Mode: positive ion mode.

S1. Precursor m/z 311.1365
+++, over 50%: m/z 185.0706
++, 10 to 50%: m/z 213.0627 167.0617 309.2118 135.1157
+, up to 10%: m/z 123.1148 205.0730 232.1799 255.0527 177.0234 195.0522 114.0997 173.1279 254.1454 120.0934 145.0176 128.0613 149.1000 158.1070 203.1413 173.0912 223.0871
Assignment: Small ions: 173.0912 C7H13N2O3+. Observed at 4.3 min.

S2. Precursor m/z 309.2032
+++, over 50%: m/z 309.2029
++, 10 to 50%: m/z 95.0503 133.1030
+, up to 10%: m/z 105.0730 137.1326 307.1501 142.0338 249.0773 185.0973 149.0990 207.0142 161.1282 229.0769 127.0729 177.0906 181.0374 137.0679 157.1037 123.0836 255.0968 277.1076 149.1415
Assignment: Ion formula probably C16H30NaO4+. This scan alone may not settle the call. Observed at 4.6 min.

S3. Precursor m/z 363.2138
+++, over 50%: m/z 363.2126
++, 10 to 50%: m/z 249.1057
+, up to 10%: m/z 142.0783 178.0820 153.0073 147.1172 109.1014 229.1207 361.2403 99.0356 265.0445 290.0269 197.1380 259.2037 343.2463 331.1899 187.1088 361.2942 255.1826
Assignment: Ion formula probably C19H32NaO5+. This ion alone may not settle the call. Observed at 5.4 min.

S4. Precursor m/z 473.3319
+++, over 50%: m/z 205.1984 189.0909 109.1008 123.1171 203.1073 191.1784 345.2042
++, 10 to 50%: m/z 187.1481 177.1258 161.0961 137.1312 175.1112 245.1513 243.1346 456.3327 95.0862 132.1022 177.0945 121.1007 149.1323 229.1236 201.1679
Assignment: Small ions: 149.1323 C11H17+, 132.1022 C6H14NO2+, 123.1171 C9H15+, 121.1007 C9H13+, 109.1008 C8H13+, 95.0862 C7H11+. Observed at 6.7 min.

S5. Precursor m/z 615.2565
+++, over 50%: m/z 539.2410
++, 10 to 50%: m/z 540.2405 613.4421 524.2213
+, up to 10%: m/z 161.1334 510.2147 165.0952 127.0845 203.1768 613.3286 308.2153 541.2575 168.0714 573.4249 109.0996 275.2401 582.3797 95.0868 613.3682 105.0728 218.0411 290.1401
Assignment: Ion formula probably C34H40NaO9+. Confidence 0.58. Observed at 7.6 min.
Peak assignments: 524.2213 C33H32O6+•

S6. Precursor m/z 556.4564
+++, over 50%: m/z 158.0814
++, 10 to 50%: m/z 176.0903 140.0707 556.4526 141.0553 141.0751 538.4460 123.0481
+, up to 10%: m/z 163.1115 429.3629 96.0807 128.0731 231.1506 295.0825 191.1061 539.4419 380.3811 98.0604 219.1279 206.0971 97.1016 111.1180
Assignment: Losses from the precursor: H2O to 538.4460. Small ions: 158.0814 C7H12NO3+, 141.0553 C7H9O3+, 140.0707 C7H10NO2+, 98.0604 C5H8NO+, 97.1016 C7H13+, 96.0807 C6H10N+. Observed at 8.8 min.

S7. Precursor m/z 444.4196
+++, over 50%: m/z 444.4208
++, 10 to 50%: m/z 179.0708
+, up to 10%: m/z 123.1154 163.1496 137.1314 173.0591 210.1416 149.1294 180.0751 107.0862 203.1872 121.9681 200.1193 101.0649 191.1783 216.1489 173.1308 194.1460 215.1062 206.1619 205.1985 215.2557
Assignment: Ion formula probably C30H54NO+. This scan alone may not settle the call. Observed at 9.0 min.

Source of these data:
Sample origin: Atta texana
MS platform: maXis
Sample: method: C18 reversed phase LC, maXis Q-TOF, ESI positive; extract: dichloromethane-methanol (2:1); material: fungus garden; setting: fungus garden layer C
Dataset: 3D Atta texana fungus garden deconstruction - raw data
Tags: Atta texana, Fungus-growing Atta texana
